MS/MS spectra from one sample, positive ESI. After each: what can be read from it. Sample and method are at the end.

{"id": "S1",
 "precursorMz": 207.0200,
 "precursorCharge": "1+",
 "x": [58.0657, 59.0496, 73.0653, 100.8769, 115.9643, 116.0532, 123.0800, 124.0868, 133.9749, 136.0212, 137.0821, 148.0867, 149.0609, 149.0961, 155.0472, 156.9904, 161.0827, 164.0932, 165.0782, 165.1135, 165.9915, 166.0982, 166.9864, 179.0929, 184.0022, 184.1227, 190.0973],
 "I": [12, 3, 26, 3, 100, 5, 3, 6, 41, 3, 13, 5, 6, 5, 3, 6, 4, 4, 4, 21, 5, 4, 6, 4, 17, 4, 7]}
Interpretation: No confident formula. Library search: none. Elutes at 7.3 min.

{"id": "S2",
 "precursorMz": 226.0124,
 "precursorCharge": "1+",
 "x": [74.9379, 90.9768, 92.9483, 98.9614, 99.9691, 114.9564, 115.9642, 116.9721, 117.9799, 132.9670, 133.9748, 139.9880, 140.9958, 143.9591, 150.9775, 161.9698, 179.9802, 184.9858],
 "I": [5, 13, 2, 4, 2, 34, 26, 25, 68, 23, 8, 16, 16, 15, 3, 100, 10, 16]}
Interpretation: Reads as inorganic or metal-containing ion. Elutes at 7.3 min.

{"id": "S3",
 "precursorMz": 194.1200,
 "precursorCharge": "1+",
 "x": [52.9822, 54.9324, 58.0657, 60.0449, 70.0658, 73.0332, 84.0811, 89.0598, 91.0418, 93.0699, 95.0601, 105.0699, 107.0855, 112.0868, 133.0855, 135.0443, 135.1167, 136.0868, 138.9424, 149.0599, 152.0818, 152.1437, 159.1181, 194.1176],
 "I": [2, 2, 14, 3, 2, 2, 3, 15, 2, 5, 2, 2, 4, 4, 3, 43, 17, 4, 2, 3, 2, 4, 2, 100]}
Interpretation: Likely formula C11H15NO2 ([M+H]+, ion C11H16NO2+). Elutes at 7.3 min.

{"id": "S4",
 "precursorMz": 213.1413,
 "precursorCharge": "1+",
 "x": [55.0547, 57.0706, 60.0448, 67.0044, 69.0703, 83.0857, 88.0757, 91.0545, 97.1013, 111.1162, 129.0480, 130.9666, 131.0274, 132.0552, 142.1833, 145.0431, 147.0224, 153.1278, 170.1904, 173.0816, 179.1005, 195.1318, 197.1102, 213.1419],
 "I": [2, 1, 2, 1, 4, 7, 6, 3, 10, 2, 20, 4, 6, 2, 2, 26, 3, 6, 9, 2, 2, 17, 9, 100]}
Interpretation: Neutral losses: H2O to 195.1318. Small ions: 111.1162 C8H15+, 97.1013 C7H13+, 83.0857 C6H11+, 69.0703 C5H9+, 57.0706 C4H9+, 55.0547 C4H7+. No confident formula. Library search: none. Elutes at 7.3 min.

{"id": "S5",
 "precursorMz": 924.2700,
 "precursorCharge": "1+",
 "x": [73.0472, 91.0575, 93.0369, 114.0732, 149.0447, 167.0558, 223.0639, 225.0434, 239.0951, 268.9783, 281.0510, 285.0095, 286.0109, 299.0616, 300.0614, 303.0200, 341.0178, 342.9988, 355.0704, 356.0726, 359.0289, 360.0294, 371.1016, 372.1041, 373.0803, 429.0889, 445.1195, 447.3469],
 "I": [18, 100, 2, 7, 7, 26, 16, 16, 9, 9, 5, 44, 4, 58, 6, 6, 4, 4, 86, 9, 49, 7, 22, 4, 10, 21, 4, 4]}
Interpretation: Reads as siloxane background ion. Elutes at 7.4 min.

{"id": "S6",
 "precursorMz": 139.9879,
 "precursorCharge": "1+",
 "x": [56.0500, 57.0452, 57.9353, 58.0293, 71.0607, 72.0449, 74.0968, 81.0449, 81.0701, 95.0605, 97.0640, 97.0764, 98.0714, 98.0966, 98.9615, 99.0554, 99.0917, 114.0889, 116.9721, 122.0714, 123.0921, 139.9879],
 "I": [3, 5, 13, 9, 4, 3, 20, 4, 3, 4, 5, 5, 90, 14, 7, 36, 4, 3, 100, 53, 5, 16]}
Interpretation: Reads as inorganic or metal-containing ion. This scan alone may not settle the call. Elutes at 7.4 min.

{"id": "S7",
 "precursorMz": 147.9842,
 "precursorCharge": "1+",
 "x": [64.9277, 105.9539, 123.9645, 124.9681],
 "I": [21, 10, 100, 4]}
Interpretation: Reads as inorganic or metal-containing ion. Elutes at 7.4 min.

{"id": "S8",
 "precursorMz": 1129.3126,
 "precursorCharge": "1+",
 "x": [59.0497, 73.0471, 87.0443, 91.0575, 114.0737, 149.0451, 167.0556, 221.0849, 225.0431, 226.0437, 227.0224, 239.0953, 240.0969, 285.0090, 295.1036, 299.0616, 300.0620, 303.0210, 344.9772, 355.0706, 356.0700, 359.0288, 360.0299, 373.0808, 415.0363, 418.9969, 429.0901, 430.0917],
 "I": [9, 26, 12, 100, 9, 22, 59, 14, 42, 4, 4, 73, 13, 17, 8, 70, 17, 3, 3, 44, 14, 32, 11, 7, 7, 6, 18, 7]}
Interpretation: Reads as siloxane background ion. Elutes at 7.4 min.

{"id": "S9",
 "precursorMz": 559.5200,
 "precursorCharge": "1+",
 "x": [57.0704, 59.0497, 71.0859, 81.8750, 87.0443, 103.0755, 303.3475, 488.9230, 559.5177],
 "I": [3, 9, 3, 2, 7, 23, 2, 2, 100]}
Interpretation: Best ion formula, uncertain: C36H67N2O2+. This scan alone may not settle the call. Elutes at 7.4 min.

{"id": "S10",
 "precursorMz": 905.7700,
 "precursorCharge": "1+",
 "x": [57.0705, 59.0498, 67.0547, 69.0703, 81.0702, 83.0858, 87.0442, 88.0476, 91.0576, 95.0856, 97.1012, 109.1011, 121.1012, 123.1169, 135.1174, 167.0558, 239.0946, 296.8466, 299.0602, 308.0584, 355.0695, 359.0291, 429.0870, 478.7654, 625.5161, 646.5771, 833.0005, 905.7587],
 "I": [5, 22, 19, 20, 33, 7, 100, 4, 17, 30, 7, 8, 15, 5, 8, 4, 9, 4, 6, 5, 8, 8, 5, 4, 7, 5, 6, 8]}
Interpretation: Small ions: 135.1174 C10H15+, 121.1012 C9H13+, 95.0856 C7H11+, 87.0442 C4H7O2+, 81.0702 C6H9+, 69.0703 C5H9+, 67.0547 C5H7+, 59.0498 C3H7O+. No confident formula. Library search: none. Elutes at 7.5 min.

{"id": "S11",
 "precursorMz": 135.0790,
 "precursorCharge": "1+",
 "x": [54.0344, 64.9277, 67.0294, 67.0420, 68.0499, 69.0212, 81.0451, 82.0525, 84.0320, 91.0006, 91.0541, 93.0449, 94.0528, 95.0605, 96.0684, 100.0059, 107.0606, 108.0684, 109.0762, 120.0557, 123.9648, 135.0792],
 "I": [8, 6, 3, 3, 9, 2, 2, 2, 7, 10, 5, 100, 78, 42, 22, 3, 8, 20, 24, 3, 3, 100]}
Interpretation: Neutral losses: HCN to 108.0684. Small ions: 107.0606 C6H7N2+, 95.0605 C5H7N2+, 93.0449 C5H5N2+, 91.0541 C7H7+, 68.0499 C4H6N+. No confident formula. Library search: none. Elutes at 7.5 min.

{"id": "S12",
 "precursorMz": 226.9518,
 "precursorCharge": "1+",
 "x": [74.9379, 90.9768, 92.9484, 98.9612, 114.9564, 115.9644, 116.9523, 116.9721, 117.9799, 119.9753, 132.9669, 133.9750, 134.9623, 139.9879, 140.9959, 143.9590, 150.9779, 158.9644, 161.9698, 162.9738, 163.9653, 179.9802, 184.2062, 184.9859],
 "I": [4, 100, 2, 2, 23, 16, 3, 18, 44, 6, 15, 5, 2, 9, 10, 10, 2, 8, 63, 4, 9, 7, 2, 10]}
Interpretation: Reads as inorganic or metal-containing ion. Elutes at 7.5 min.

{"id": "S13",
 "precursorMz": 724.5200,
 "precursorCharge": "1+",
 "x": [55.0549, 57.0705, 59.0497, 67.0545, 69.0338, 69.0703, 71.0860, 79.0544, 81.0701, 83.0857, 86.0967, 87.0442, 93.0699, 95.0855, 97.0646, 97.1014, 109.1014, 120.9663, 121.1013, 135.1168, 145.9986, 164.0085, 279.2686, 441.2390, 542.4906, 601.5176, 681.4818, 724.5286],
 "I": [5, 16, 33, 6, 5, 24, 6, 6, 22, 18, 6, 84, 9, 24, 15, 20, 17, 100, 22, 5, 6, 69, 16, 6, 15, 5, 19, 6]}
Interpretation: Best ion formula, uncertain: C39H76NNaO7P+. Class: Glycerophospholipids. Elutes at 7.5 min.

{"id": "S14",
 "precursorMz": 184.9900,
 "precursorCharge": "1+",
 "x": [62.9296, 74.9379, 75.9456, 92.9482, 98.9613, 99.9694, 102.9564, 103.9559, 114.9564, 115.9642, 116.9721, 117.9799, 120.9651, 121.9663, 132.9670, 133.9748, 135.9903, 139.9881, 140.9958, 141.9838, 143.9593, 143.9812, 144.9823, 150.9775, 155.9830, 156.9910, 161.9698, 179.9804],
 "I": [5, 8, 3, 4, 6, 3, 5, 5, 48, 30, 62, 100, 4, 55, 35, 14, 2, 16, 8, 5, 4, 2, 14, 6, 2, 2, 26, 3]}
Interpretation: Reads as inorganic or metal-containing ion. Elutes at 7.5 min.

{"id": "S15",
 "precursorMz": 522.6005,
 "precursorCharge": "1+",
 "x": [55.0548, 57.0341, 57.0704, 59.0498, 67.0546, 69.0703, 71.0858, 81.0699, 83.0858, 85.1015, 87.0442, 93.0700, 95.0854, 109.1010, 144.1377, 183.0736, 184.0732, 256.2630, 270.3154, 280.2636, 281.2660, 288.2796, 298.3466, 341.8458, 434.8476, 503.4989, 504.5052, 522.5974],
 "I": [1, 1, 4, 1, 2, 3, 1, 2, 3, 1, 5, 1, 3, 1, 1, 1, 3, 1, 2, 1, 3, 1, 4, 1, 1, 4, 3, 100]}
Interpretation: Small ions: 95.0854 C7H11+, 87.0442 C4H7O2+, 83.0858 C6H11+, 81.0699 C6H9+, 71.0858 C5H11+, 69.0703 C5H9+, 67.0546 C5H7+, 57.0704 C4H9+. No confident formula. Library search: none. Elutes at 7.5 min.

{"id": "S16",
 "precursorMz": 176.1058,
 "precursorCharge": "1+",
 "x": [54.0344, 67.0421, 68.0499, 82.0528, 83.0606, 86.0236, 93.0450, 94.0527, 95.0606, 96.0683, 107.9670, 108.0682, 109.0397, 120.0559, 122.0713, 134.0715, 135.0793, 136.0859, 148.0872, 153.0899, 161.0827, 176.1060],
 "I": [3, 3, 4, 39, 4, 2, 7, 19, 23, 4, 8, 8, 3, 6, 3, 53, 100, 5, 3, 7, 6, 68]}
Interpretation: No confident formula. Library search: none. Elutes at 7.5 min.

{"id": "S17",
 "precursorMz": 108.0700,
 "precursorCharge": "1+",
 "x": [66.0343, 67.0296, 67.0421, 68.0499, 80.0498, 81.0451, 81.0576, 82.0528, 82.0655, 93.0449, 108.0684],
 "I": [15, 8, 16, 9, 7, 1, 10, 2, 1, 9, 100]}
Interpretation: Small ions: 93.0449 C5H5N2+, 81.0451 C4H5N2+, 80.0498 C5H6N+, 68.0499 C4H6N+, 67.0296 C3H3N2+, 66.0343 C4H4N+. No confident formula. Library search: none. Elutes at 7.5 min.

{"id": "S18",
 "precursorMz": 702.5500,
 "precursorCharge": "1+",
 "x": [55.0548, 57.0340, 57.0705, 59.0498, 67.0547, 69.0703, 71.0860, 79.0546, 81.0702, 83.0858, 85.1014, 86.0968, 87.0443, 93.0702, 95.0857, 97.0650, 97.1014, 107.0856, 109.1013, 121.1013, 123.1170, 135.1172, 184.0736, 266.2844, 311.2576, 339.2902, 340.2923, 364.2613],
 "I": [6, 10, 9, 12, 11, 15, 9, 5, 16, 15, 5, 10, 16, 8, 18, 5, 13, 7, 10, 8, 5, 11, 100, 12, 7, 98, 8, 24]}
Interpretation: Small ions: 97.1014 C7H13+, 95.0857 C7H11+, 87.0443 C4H7O2+, 83.0858 C6H11+, 81.0702 C6H9+, 69.0703 C5H9+, 67.0547 C5H7+, 59.0498 C3H7O+. No confident formula. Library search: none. Elutes at 7.6 min.

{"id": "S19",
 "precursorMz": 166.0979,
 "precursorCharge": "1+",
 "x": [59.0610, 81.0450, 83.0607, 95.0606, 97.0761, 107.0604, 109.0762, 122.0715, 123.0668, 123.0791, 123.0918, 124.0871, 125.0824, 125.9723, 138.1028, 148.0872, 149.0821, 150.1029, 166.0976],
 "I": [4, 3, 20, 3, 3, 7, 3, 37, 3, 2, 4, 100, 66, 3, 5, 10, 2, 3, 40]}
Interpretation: Neutral losses: H2O to 148.0872, C2H2O to 124.0871. Likely formula C8H11N3O ([M+H]+, ion C8H12N3O+). Elutes at 7.6 min.
Ranked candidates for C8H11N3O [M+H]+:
0.05 N-[(2-methylpyrimidin-4-yl)methyl]acetamide, CC(=O)NCc1ccnc(C)n1
0.05 CC(=O)Cc1cnc(C)nc1N (in silico)
0.03 Cc1ncc(CCC=O)c(N)n1 (in silico)
0.87 none of these

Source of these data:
Acquired on: Q Exactive
Study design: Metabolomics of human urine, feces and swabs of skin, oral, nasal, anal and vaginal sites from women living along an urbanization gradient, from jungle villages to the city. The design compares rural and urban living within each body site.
Run type: blank
Method: C18 positive ESI, Q Exactive
Title: Amerindians UrbanizationGradient
